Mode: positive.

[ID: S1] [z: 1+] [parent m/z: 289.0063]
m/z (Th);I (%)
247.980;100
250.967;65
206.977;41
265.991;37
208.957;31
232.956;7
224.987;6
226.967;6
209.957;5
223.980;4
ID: Likely inorganic or metal-containing ion. Retention time: 0.9 min.

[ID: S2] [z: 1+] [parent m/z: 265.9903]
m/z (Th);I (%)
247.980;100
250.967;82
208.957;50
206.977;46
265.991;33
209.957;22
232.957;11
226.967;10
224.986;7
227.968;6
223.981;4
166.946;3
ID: Likely inorganic or metal-containing ion. Retention time: 0.9 min.

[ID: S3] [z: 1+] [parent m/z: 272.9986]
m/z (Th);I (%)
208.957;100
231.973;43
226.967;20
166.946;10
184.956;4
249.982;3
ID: Likely inorganic or metal-containing ion. Retention time: 0.9 min.

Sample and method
MS platform: Q Exactive
Method: reverse phase C18, positive mode, Q Exactive
Run type: pooled QC
Title: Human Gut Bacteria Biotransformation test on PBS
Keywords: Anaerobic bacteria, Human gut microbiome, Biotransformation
